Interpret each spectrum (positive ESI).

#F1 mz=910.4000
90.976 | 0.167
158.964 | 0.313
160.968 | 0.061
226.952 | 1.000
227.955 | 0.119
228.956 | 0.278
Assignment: Reads as siloxane background ion. A better scan would help confirm this. Estimated probability 0.93. Retention 11.8 min.

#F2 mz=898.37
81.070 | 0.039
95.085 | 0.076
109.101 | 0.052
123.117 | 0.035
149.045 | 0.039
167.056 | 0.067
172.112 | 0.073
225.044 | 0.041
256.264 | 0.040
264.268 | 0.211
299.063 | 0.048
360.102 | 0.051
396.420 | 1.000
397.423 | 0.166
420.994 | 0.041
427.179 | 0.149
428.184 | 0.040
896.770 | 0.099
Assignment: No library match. Formula: undetermined. Small ions: 172.112 C12H14N+, 167.056 C6H7N4O2+, 109.101 C8H13+, 95.085 C7H11+. Retention 11.6 min.

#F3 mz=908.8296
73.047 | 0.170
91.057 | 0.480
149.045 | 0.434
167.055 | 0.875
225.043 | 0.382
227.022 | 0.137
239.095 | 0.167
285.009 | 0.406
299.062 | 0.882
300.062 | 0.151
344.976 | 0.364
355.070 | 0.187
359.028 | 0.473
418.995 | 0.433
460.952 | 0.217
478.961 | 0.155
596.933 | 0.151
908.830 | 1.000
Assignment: Reads as siloxane background ion. Estimated probability 0.95. Retention 11.6 min.

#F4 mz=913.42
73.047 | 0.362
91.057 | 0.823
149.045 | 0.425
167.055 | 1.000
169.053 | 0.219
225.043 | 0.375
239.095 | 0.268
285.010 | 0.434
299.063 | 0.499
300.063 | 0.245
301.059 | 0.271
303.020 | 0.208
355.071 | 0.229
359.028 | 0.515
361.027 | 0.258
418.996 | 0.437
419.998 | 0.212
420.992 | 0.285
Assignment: Reads as siloxane background ion. Estimated probability 0.95. Retention 11.6 min.

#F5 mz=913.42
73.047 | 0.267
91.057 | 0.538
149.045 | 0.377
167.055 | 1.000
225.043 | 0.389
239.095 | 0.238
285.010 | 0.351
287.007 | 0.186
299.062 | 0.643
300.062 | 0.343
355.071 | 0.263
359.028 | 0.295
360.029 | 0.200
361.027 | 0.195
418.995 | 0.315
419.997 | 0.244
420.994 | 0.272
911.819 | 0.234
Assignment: Reads as siloxane background ion. Estimated probability 0.95. Retention 11.6 min.

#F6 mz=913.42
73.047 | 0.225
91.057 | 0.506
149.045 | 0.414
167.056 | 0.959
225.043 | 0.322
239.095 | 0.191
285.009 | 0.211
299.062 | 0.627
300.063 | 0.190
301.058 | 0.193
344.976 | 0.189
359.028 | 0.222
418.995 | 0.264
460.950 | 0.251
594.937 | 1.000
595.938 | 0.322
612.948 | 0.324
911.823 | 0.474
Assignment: Reads as siloxane background ion. A better scan would help confirm this. Estimated probability 0.93. Retention 11.6 min.

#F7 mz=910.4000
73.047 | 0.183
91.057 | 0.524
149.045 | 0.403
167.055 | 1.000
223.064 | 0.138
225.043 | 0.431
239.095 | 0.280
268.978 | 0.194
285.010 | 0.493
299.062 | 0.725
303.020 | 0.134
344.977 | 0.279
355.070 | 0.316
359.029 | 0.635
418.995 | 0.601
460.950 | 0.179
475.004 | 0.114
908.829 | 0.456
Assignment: Reads as siloxane background ion. Estimated probability 0.95. Retention 11.6 min.

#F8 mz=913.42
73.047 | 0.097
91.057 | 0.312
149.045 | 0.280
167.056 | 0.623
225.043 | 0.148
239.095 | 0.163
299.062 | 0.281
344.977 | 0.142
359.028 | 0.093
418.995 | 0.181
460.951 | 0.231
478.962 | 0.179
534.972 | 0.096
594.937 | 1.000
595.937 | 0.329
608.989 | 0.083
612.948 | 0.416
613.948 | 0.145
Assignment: Reads as siloxane background ion. A better scan would help confirm this. Estimated probability 0.93. Retention 11.5 min.

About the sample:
Species: Cyanobacteria
Mass spectrometer: LTQ Orbitrap Elite
Preparation in this study: LTQ Orbitrap Elite, high-resolution Orbitrap readout; targeted and DDA MS2 and MS3 with HCD and CID fragmentation.
This injection: method: targeted MS2; material: toronamide; run type: standard
Title: Toronamide high-resolution MS2 and MS3
Repository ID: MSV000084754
